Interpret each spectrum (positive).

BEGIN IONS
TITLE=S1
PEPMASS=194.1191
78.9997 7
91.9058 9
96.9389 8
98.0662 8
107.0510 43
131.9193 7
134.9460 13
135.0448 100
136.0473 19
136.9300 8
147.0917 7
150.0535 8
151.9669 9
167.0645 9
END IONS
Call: Losses from the precursor: C3H9N to 135.0448. Elutes at 56 s.

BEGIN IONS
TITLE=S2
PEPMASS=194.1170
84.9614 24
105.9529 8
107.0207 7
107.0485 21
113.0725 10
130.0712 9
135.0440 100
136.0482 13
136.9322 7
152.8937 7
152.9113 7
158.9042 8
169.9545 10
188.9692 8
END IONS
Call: Best ion formula, uncertain: C11H16NO2+. (p = 0.79). Elutes at 57 s.
Peak formulas, by exact mass: 107.0485 C7H7O+ | 135.0440 C8H7O2+

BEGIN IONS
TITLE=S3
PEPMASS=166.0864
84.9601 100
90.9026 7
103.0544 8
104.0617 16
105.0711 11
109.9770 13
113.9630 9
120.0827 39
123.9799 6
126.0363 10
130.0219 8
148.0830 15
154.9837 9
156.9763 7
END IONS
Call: The ion is C9H12NO2+. Much of the strong signal is not assigned to this ion. Elutes at 63 s.

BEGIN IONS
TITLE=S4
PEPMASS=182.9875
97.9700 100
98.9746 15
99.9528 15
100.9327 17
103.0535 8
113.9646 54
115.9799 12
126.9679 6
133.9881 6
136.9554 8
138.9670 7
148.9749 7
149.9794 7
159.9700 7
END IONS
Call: Likely inorganic or metal-containing ion. (p = 0.65). Elutes at 69 s.

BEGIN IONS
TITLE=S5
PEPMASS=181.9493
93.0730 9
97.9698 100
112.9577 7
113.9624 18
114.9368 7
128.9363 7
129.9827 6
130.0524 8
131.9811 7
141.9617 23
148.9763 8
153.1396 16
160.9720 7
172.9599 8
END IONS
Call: Likely inorganic or metal-containing ion. (p = 0.80). Elutes at 81 s.

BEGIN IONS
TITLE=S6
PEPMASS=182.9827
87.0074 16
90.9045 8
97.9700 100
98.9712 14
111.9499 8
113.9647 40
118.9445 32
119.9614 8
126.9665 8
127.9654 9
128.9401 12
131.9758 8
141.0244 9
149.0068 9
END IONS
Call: Likely inorganic or metal-containing ion. (p = 0.65). Elutes at 83 s.

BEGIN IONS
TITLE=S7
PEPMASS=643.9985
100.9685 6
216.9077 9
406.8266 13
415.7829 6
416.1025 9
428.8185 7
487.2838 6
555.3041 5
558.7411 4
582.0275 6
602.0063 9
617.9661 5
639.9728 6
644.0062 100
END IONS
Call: Likely inorganic or metal-containing ion. (p = 0.65). Elutes at 88 s.

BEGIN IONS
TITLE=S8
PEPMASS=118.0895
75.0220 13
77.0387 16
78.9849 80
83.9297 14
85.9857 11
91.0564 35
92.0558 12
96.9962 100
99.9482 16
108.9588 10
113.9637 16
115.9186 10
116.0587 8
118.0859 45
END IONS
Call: No annotation. Elutes at 96 s.

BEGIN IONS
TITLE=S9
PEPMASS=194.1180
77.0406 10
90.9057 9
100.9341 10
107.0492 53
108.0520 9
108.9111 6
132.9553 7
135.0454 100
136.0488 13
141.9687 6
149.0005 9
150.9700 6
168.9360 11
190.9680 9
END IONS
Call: The ion is C11H16NO2+. A better scan would help confirm this. Elutes at 107 s.

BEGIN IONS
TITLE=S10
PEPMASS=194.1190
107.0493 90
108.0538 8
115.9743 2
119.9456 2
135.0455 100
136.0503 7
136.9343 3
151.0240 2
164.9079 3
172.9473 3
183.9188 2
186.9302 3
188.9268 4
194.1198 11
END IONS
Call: Losses from the precursor: C3H9N to 135.0455. Fragments with one fitting formula: 107.0493 C7H7O+. Elutes at 133 s.

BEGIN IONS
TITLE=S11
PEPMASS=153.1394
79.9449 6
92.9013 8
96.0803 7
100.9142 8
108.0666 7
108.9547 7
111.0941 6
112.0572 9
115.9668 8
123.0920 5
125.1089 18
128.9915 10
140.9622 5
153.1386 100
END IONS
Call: The ion is C9H17N2+. A better scan would help confirm this. Elutes at 137 s.

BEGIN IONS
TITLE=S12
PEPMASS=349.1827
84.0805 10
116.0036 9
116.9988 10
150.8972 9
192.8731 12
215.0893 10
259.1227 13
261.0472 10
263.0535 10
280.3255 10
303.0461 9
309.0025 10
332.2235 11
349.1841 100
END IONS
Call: Best ion formula, uncertain: C18H23F2N4O+. A better scan would help confirm this. Elutes at 145 s.

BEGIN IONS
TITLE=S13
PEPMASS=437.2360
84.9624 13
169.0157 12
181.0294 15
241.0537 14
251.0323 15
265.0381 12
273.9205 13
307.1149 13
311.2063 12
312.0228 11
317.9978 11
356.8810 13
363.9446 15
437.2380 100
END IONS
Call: Best ion formula, uncertain: C19H34N4NaO6+. This ion alone may not settle the call. Elutes at 152 s.

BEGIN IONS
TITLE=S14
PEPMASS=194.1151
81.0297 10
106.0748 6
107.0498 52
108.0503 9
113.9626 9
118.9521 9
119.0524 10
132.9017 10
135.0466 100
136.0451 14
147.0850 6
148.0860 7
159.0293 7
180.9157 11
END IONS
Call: Fragments with one fitting formula: 148.0860 C8H10N3+. Elutes at 165 s.

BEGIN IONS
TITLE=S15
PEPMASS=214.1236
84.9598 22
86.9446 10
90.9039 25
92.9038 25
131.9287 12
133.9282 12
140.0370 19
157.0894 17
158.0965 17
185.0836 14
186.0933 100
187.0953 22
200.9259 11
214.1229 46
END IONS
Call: The ion is C14H16NO+. A better scan would help confirm this. Much of the strong signal is not assigned to this ion. Elutes at 174 s.

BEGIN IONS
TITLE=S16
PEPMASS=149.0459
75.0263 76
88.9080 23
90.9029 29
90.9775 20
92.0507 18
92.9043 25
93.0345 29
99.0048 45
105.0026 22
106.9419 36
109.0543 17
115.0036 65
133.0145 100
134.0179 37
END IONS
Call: Best ion formula, uncertain: C6H13S2+. A better scan would help confirm this. Much of the strong signal is not assigned to this ion. Elutes at 175 s.

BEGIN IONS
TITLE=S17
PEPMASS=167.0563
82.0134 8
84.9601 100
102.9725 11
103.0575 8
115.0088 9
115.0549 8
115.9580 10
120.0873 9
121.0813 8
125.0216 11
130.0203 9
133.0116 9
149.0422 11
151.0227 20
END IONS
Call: Best ion formula, uncertain: C6H15OS2+. This ion alone may not settle the call. Much of the strong signal is not assigned to this ion. Elutes at 176 s.

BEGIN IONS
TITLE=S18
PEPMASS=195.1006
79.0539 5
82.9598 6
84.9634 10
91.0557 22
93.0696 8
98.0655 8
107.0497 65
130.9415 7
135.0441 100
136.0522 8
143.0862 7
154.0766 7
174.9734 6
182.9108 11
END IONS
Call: Best ion formula, uncertain: C11H15O3+. (p = 0.83). Elutes at 181 s.
Peak formulas, by exact mass: 79.0539 C6H7+ | 93.0696 C7H9+ | 107.0497 C7H7O+ | 135.0441 C8H7O2+

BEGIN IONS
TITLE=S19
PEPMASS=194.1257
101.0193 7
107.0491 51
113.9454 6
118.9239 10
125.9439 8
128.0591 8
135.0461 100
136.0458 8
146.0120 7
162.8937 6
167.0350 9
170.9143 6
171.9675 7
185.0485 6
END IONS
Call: The ion is C12H17O2+. The selected precursor is its M+1 isotope peak. Elutes at 208 s.

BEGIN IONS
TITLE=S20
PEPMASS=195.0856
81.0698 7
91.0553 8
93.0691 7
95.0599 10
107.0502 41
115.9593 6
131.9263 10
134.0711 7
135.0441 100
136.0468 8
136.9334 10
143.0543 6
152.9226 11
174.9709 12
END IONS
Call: Fragments with one fitting formula: 134.0711 C7H8N3+, 95.0599 C5H7N2+, 81.0698 C6H9+. Elutes at 215 s.

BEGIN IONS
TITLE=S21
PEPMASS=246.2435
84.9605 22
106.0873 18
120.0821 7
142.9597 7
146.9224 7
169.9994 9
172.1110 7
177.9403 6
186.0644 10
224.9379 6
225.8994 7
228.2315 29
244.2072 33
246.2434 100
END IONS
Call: The ion is C14H32NO2+. A better scan would help confirm this. Elutes at 220 s.

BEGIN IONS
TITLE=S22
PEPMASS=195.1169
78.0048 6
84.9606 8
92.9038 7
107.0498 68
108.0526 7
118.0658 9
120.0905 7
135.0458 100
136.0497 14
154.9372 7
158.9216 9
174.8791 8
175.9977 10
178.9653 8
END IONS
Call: Unassigned. Elutes at 221 s.

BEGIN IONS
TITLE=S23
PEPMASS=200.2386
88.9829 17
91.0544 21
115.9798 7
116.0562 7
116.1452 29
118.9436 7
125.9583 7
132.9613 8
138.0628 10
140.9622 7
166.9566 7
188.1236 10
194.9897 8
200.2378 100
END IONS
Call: The ion is C13H30N+. A better scan would help confirm this. Elutes at 230 s.

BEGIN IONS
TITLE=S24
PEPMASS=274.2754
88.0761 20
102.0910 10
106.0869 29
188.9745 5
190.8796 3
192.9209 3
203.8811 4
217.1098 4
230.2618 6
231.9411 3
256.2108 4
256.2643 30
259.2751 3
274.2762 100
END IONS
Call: Losses from the precursor: H2O to 256.2643. Tentative formulas, best first: C16H36NO2+ (42% of fragment height). If right, neutral C16H35NO2, [M+H]+. Assuming C16H36NO2+: assigned ions: 256.2643 C16H34NO+, 106.0869 C4H12NO2+, 102.0910 C5H12NO+, 88.0761 C4H10NO+. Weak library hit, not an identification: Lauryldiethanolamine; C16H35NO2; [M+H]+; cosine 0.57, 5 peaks. Elutes at 263 s.

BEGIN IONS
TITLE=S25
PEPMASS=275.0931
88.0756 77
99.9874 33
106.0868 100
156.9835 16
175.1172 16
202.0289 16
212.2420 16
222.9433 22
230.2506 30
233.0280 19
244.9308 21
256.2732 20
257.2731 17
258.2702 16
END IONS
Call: Fragments with one fitting formula: 106.0868 C4H12NO2+. Elutes at 267 s.

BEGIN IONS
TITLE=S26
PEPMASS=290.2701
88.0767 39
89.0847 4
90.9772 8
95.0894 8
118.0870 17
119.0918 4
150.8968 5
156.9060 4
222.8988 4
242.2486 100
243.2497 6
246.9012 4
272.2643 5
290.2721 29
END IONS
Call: Best ion formula, uncertain: C16H36NO3+. (p = 0.50). Elutes at 269 s.
Peak formulas, by exact mass: 118.0870 C5H12NO2+ | 242.2486 C15H32NO+ | 290.2721 C16H36NO3+ precursor
Structure candidates for C16H36NO3 [M]+, most likely first: dodecyl-hydroxy-bis(2-hydroxyethyl)azanium, CCCCCCCCCCCC[N+](O)(CCO)CCO (43%) | not listed (57%)

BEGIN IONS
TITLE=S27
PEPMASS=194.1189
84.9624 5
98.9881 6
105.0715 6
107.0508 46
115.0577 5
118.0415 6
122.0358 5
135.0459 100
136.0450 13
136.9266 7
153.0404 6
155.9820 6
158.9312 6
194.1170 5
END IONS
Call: The ion is C11H16NO2+. A better scan would help confirm this. Much of the strong signal is not assigned to this ion. Elutes at 276 s.

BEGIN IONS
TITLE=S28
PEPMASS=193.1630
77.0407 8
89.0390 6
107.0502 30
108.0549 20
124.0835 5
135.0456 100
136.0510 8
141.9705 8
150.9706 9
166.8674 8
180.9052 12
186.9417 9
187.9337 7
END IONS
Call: Unassigned. Elutes at 277 s.

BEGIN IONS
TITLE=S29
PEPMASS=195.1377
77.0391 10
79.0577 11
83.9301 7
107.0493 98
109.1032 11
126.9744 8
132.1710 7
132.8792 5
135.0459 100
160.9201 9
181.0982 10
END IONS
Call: Best ion formula, uncertain: C12H19O2+. A better scan would help confirm this. Much of the strong signal is not assigned to this ion. Elutes at 281 s.

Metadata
MS platform: maXis
Study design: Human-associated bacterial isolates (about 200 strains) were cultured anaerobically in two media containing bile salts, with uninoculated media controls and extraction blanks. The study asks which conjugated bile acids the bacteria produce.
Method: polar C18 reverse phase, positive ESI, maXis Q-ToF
Run type: blank
Study: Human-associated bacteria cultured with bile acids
